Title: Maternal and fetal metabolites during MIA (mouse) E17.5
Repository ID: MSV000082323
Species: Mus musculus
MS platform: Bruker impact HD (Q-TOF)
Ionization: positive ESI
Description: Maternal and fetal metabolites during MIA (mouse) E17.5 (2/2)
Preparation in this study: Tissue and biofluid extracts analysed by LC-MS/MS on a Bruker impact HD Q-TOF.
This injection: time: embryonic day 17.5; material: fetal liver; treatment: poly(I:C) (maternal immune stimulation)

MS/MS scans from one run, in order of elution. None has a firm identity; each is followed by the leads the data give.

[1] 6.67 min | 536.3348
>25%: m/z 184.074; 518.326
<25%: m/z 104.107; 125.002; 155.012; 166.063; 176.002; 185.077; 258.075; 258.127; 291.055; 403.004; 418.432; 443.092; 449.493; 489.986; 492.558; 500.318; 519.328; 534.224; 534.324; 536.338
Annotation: C26H51NO8P+; most likely C26H50NO8P as [M+H]+. No structure assigned. Likely class: Glycerophospholipids. Confidence 0.78.
Annotated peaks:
- m/z 536.338 C26H51NO8P+ (precursor)
- m/z 518.326 C26H49NO7P+ loss of H2O
- m/z 184.074 C5H15NO4P+
- m/z 104.107 C5H14NO+

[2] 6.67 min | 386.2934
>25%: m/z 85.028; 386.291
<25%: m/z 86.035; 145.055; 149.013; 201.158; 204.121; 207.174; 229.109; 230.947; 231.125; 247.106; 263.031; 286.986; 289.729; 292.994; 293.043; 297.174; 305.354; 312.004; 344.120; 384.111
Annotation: Fragments with one fitting formula: 85.028 C4H5O2+. Formula: undetermined. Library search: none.

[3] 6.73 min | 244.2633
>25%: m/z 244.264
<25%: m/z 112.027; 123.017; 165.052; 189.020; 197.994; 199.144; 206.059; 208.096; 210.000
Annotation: Tentative composition C15H34NO+.

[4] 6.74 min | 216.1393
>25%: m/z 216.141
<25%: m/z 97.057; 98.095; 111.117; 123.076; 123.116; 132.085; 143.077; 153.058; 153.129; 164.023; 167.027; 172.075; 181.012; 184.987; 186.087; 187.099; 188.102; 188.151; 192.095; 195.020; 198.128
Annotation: Mass differences fit H2O to 198.128. Fragments with one fitting formula: 98.095 C6H12N+. Formula: undetermined. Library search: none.

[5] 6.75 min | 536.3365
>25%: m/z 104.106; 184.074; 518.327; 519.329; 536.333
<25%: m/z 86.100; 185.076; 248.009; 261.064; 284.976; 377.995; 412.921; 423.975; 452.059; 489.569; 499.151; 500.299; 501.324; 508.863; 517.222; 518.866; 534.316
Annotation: C26H51NO8P+; most likely C26H50NO8P as [M+H]+. No structure assigned. Confidence 0.76.
Annotated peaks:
- m/z 536.333 C26H51NO8P+ (precursor)
- m/z 518.327 C26H49NO7P+ loss of H2O
- m/z 184.074 C5H15NO4P+
- m/z 104.106 C5H14NO+

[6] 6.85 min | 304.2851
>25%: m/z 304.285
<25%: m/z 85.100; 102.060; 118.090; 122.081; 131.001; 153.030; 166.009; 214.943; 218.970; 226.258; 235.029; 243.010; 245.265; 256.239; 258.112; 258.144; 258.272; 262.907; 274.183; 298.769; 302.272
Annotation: Tentative composition C17H38NO3+.

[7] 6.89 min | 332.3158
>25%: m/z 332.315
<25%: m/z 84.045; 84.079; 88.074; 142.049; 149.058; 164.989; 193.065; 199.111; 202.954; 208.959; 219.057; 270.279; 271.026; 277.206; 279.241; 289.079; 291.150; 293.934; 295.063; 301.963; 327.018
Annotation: Tentative composition C19H42NO3+.

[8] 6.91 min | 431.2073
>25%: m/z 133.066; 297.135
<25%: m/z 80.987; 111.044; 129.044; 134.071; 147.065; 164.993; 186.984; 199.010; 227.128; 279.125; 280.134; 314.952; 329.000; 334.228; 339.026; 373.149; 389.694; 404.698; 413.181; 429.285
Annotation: Tentative composition C24H31O7+. Confidence 0.67.
Annotated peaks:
- m/z 297.135 C15H21O6+
- m/z 279.125 C15H19O5+
- m/z 133.066 C9H9O+
- m/z 111.044 C6H7O2+

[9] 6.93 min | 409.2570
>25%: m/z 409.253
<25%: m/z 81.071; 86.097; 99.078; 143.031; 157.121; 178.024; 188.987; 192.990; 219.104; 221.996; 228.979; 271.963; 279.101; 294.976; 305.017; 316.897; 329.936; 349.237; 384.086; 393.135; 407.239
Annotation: Mass differences fit C2H4O2 to 349.237. Fragments with one fitting formula: 86.097 C5H12N+, 81.071 C6H9+. Possible markers: 86.097 (leucine or isoleucine immonium). Formula: undetermined. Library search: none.

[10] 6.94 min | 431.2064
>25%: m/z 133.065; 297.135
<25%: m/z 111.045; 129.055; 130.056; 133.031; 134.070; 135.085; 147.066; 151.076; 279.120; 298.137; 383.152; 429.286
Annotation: Tentative composition C24H31O7+. Confidence 0.67.
Annotated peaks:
- m/z 297.135 C15H21O6+
- m/z 133.065 C9H9O+
- m/z 129.055 C6H9O3+

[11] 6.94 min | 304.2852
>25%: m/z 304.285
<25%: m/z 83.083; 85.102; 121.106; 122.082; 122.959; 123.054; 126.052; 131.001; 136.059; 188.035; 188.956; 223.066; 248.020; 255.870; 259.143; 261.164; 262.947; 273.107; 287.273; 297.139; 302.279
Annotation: Tentative composition C17H38NO3+.

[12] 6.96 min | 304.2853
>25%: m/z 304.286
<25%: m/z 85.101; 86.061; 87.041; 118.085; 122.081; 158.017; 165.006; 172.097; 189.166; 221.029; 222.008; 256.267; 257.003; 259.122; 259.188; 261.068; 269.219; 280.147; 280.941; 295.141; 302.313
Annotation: Tentative composition C17H38NO3+. Confidence 0.80.
Annotated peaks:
- m/z 304.286 C17H38NO3+ (precursor)
- m/z 122.081 C4H12NO3+
- m/z 118.085 C5H12NO2+
- m/z 86.061 C4H8NO+
- m/z 85.101 C6H13+

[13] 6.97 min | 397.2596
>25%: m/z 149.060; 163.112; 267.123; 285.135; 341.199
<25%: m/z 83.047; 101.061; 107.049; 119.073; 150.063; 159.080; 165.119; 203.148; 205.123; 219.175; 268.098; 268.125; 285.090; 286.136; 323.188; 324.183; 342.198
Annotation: [M+H]+ of C22H36O6; a weak lead is CC(C)(C)c1cc(CCC(=O)OCC(CO)(CO)CO)cc(C(C)(C)C)c1O or something close to it. Likely class: Fatty Acyls. Confidence 0.53.
Ranked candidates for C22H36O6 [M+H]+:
- CC(C)(C)c1cc(CCC(=O)OCC(CO)(CO)CO)cc(C(C)(C)C)c1O (0.45)
- other (0.55)
Annotated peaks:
- m/z 285.135 C14H21O6+
- m/z 267.123 C14H19O5+
- m/z 219.175 C15H23O+
- m/z 205.123 C13H17O2+
- m/z 163.112 C11H15O+
- m/z 159.080 C11H11O+
- m/z 149.060 C9H9O2+
- m/z 107.049 C7H7O+
- m/z 101.061 C5H9O2+

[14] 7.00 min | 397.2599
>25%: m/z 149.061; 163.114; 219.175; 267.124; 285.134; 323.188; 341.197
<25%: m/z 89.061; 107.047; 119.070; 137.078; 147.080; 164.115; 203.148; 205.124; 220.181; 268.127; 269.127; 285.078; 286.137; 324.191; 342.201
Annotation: [M+H]+ of C22H36O6; a weak lead is CC(C)(C)c1cc(CCC(=O)OCC(CO)(CO)CO)cc(C(C)(C)C)c1O or something close to it. Likely class: Fatty Acyls. Confidence 0.53.
Ranked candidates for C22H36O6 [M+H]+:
- CC(C)(C)c1cc(CCC(=O)OCC(CO)(CO)CO)cc(C(C)(C)C)c1O (0.45)
- other (0.55)
Annotated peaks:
- m/z 341.197 C18H29O6+ loss of C4H8
- m/z 323.188 C18H27O5+ loss of C4H10O
- m/z 285.134 C14H21O6+
- m/z 267.124 C14H19O5+
- m/z 219.175 C15H23O+
- m/z 147.080 C10H11O+
- m/z 119.070 C5H11O3+

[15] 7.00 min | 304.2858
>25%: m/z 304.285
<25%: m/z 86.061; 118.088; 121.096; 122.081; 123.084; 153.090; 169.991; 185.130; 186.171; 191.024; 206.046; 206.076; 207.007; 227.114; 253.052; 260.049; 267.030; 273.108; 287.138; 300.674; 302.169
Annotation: Tentative composition C17H38NO3+. A better scan would help confirm this.

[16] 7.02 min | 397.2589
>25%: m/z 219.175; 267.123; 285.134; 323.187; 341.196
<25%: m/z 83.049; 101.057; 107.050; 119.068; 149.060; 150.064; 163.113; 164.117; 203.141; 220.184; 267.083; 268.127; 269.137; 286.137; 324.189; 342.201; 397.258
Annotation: [M+H]+ of C22H36O6; a weak lead is CC(C)(C)c1cc(CCC(=O)OCC(CO)(CO)CO)cc(C(C)(C)C)c1O or something close to it. Confidence 0.53.
Ranked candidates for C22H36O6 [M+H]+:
- CC(C)(C)c1cc(CCC(=O)OCC(CO)(CO)CO)cc(C(C)(C)C)c1O (0.45)
- other (0.55)
Annotated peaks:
- m/z 397.258 C22H37O6+ (precursor)
- m/z 341.196 C18H29O6+ loss of C4H8
- m/z 323.187 C18H27O5+ loss of C4H10O
- m/z 285.134 C14H21O6+
- m/z 267.123 C14H19O5+
- m/z 219.175 C15H23O+
- m/z 149.060 C9H9O2+
- m/z 107.050 C7H7O+

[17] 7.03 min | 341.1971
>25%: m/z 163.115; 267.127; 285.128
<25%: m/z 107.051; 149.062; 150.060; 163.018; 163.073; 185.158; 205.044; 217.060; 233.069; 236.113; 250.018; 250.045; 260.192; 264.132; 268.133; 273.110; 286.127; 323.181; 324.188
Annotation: The ion is C18H29O6+. A better scan would help confirm this. Some main peaks are unassigned, so the spectrum may be mixed.

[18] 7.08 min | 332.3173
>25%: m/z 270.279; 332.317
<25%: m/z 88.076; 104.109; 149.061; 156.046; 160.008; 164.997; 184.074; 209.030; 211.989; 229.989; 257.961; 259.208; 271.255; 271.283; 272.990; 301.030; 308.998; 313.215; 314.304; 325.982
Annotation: Tentative composition C19H42NO3+. Confidence 0.57.
Annotated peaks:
- m/z 332.317 C19H42NO3+ (precursor)
- m/z 314.304 C19H40NO2+ loss of H2O
- m/z 270.279 C17H36NO+ loss of C2H6O2
- m/z 88.076 C4H10NO+

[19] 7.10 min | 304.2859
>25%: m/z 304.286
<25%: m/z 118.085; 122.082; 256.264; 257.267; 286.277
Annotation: [M+H]+ of C17H37NO3; a weak lead is N,N-bis(2-hydroxyethyl)tridecan-1-amine oxide, CCCCCCCCCCCCC[N+]([O-])(CCO)CCO or something close to it. Confidence 0.52.
Ranked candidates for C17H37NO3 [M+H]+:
- N,N-bis(2-hydroxyethyl)tridecan-1-amine oxide, CCCCCCCCCCCCC[N+]([O-])(CCO)CCO (0.40)
- other (0.60)
Annotated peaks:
- m/z 304.286 C17H38NO3+ (precursor)
- m/z 256.264 C16H34NO+ loss of CH4O2
- m/z 122.082 C4H12NO3+

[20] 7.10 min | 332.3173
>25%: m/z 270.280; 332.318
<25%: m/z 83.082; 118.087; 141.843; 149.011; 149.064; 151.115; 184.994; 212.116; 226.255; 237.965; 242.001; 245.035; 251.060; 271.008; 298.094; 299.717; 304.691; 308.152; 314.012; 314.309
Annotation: Tentative composition C19H42NO3+. A better scan would help confirm this. Confidence 0.89.
Annotated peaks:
- m/z 332.318 C19H42NO3+ (precursor)
- m/z 270.280 C17H36NO+ loss of C2H6O2
- m/z 118.087 C5H12NO2+

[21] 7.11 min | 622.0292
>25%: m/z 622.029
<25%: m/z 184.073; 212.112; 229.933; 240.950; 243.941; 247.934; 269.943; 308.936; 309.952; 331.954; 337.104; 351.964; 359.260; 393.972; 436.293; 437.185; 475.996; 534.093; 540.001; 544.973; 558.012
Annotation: Mass differences fit CH2O2 + H2O to 558.012. Formula: undetermined. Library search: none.

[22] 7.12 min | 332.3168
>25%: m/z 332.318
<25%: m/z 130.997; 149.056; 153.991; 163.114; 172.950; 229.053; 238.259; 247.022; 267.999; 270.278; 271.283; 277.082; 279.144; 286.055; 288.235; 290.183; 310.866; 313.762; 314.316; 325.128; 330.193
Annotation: Tentative composition C19H42NO3+. A better scan would help confirm this.
